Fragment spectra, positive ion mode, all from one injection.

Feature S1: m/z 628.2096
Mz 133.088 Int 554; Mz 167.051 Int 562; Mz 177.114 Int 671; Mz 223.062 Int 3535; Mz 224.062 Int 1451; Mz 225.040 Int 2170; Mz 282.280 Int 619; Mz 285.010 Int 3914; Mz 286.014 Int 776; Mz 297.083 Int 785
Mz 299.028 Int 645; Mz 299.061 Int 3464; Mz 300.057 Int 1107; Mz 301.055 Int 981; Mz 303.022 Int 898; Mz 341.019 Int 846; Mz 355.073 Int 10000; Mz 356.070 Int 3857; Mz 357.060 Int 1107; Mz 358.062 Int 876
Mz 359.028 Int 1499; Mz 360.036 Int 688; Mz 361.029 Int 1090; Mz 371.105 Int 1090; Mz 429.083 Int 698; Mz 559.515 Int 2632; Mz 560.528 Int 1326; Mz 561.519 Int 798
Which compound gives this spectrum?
Likely siloxane background ion. Eluted at 743 s.

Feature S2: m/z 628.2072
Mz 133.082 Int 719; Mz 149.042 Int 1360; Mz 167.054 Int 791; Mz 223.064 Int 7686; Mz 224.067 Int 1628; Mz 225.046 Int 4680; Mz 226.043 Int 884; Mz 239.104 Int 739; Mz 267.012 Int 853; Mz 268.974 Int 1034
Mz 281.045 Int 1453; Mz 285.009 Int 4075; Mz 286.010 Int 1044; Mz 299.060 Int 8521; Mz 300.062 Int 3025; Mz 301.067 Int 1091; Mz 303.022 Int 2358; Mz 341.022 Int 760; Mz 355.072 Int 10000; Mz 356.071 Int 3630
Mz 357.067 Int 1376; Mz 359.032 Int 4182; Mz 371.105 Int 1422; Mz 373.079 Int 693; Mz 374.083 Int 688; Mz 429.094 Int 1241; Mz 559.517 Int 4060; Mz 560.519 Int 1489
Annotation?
Likely siloxane background ion. A better scan would help confirm this. Eluted at 744 s.

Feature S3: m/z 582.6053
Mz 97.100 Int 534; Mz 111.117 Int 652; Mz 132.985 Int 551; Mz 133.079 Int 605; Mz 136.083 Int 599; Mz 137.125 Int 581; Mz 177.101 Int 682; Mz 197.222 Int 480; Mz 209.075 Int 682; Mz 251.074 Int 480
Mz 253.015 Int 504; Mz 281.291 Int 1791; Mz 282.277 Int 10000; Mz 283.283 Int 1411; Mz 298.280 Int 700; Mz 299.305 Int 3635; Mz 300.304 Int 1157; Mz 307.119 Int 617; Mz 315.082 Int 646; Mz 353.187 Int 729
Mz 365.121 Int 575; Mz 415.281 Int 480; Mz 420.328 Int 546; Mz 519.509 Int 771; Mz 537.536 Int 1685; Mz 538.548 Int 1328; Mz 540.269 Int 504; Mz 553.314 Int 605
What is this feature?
Fragments with one fitting formula: 111.117 C8H15+, 97.100 C7H13+. Eluted at 756 s.

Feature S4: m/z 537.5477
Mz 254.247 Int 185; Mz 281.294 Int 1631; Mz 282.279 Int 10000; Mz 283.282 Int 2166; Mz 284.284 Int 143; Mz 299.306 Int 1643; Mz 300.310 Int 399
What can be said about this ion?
Ranked ion formulas (unconfirmed): C33H69N4O+ 0.13. Eluted at 762 s.

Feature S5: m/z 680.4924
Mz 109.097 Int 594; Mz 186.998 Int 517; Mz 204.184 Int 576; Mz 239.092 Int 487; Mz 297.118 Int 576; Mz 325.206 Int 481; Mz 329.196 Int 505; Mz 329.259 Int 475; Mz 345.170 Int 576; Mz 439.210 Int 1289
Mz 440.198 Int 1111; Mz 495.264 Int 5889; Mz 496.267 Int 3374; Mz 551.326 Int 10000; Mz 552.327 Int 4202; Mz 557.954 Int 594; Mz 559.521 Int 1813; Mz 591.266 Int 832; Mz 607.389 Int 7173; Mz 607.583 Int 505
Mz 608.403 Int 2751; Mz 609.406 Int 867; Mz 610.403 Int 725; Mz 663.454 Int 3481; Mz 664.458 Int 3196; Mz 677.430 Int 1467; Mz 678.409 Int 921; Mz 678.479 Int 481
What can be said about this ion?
Ranked ion formulas (unconfirmed): C42H66NO6+ 0.13. Eluted at 763 s.

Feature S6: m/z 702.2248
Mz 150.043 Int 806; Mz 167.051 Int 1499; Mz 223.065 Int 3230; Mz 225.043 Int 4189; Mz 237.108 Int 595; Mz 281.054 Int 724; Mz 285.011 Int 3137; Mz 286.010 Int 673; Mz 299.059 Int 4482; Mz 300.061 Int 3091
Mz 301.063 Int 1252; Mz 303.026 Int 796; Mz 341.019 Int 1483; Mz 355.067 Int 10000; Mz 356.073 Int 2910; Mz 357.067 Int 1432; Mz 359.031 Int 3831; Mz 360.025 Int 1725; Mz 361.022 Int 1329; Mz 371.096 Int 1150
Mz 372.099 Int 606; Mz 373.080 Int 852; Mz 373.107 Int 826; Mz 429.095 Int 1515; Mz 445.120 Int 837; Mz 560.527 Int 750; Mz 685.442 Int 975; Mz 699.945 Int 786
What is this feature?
Likely siloxane background ion. Eluted at 769 s.

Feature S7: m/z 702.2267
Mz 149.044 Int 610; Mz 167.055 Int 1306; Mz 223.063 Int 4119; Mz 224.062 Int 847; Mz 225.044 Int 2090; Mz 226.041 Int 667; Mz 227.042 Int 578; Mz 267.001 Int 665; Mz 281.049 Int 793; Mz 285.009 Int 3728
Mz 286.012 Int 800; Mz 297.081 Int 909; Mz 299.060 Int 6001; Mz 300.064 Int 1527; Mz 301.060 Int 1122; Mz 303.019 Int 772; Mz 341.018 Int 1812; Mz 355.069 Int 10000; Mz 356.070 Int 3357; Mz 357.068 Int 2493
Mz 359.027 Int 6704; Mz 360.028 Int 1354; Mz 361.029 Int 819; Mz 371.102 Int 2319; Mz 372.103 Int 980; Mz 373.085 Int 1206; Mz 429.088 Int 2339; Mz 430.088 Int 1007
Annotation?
Likely siloxane background ion. Eluted at 773 s.

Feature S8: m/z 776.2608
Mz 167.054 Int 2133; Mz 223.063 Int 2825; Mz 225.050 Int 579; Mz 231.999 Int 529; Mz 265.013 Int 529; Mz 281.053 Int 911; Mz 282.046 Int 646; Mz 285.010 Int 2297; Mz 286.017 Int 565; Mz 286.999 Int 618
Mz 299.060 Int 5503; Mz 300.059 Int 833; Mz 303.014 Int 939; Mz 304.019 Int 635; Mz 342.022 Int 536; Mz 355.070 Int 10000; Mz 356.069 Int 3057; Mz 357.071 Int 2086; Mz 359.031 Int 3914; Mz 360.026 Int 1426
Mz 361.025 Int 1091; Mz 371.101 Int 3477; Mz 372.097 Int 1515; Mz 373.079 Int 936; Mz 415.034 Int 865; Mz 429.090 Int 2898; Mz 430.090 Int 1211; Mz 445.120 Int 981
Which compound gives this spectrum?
Likely siloxane background ion. Eluted at 797 s.

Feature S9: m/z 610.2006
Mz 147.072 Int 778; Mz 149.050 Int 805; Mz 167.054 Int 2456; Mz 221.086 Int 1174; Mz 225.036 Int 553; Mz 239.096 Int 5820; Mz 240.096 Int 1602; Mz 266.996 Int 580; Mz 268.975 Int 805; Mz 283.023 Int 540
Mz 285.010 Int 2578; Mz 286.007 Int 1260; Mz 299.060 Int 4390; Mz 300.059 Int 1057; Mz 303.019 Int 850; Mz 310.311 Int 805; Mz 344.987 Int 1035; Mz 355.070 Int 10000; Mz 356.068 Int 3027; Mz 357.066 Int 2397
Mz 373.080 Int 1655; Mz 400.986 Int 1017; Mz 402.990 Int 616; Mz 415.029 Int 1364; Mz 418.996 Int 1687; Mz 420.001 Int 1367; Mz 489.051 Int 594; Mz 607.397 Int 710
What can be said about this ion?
Likely siloxane background ion. Eluted at 800 s.

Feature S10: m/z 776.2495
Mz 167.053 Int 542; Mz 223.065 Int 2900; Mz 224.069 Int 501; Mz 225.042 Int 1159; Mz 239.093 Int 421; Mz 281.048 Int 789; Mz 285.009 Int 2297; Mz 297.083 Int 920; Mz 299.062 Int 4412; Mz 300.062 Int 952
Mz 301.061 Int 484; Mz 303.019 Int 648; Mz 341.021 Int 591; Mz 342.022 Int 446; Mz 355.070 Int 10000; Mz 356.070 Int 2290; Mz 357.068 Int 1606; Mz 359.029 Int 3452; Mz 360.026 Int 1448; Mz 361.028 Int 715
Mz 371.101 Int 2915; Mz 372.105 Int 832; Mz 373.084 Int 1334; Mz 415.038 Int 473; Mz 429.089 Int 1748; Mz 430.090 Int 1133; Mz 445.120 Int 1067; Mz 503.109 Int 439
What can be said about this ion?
Likely siloxane background ion. Eluted at 803 s.

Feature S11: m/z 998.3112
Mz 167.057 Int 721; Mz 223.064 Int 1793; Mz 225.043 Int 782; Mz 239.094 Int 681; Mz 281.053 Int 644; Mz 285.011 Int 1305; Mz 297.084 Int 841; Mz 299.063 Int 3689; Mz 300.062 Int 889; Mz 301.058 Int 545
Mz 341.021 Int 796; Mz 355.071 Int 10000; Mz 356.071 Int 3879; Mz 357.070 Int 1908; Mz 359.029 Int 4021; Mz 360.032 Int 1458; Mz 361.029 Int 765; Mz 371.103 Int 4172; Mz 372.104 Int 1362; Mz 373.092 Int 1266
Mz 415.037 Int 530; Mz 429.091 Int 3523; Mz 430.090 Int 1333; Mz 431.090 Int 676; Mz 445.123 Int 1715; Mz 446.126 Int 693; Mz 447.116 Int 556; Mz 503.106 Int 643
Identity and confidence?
Likely siloxane background ion. Eluted at 806 s.

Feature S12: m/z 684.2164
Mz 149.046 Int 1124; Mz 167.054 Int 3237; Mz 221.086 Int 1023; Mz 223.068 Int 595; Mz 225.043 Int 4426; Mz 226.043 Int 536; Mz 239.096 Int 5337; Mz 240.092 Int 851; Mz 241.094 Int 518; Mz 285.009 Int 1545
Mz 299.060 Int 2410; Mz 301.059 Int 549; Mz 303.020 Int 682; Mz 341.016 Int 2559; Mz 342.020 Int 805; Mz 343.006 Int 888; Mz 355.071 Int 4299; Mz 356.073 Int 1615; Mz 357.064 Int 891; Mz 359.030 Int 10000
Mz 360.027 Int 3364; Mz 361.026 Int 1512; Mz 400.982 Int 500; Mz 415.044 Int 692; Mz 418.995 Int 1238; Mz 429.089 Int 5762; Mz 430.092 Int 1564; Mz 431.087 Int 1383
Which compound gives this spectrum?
Likely siloxane background ion. Eluted at 821 s.

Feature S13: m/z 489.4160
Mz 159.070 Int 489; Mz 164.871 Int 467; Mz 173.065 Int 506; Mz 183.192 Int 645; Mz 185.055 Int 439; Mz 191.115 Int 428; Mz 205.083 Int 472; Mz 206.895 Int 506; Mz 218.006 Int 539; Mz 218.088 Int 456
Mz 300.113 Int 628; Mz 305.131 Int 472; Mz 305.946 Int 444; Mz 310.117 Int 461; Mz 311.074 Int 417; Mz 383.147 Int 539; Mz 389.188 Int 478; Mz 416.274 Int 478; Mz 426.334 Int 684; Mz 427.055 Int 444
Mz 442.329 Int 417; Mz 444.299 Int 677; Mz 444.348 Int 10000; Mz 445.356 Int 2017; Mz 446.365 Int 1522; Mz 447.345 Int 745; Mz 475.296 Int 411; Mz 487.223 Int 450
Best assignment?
Ranked ion formulas (unconfirmed): C28H57O6+ 0.11. Eluted at 1109 s.

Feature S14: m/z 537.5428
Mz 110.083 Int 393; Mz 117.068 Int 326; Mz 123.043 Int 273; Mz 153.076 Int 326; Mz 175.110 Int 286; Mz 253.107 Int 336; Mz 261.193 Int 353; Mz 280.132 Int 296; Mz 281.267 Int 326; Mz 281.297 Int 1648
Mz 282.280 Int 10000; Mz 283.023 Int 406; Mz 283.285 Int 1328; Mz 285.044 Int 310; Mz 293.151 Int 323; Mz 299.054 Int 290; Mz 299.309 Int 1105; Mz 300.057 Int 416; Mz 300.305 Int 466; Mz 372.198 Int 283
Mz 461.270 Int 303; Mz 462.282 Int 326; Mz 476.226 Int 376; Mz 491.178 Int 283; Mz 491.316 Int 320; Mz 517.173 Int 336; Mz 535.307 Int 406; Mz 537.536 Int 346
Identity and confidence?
Tentatively N-[2-(hexadecanoylamino)ethyl]hexadecanamide, CCCCCCCCCCCCCCCC(=O)NCCNC(=O)CCCCCCCCCCCCCCC or a related isomer (C34H68N2O2, [M+H]+). Class: Fatty Acyls. Eluted at 1156 s.
Possible structures for C34H68N2O2 [M+H]+ (probability): 39% N-[2-(hexadecanoylamino)ethyl]hexadecanamide, CCCCCCCCCCCCCCCC(=O)NCCNC(=O)CCCCCCCCCCCCCCC; 61% something else
Peaks: 537.536: C34H69N2O2+ precursor; 299.309: C18H39N2O+; 282.280: C18H36NO+; 281.297: C18H37N2+

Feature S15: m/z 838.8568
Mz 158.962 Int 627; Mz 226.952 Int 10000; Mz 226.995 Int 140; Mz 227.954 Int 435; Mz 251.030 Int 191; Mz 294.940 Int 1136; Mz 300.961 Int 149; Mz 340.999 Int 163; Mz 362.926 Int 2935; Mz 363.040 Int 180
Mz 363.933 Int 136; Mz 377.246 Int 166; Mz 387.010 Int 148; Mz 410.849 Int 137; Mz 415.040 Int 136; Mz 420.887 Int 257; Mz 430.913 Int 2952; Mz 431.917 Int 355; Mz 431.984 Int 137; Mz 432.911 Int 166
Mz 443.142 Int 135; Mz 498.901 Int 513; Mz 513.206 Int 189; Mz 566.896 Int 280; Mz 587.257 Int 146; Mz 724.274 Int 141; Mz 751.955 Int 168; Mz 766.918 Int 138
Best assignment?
Likely salt cluster ion: C12H8O20F6Na11+. Eluted at 1215 s.

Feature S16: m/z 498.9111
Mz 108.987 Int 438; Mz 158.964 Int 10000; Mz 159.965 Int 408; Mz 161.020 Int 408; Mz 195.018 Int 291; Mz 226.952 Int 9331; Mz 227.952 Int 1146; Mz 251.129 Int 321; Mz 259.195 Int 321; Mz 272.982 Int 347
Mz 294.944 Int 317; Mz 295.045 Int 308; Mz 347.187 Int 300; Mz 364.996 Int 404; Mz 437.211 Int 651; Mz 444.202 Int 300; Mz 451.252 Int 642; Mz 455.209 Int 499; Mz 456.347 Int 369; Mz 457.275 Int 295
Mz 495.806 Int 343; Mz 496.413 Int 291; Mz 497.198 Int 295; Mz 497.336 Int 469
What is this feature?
Likely inorganic or metal-containing ion. Eluted at 1216 s.

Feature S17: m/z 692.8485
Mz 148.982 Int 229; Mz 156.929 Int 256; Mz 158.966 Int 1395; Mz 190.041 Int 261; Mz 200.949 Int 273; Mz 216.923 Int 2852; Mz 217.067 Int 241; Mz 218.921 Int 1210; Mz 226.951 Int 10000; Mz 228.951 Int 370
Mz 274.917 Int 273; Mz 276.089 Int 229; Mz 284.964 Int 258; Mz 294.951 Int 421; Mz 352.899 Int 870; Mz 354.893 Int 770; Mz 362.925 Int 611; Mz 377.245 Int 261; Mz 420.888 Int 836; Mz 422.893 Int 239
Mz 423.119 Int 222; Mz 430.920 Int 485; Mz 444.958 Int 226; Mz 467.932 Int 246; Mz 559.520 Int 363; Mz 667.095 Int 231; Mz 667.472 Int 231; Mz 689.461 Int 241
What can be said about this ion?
Likely inorganic or metal-containing ion. Eluted at 1218 s.

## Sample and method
Organism listed for the study: Colostethus panamansis
Acquired on: maXis
Setting: dorsal skin
Extract: ethyl acetate
Medium: R2A broth
Title: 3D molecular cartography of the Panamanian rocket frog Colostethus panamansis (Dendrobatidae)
Tags: Colostethus panamansis, 3D molecular cartography, skin-associated bacteria
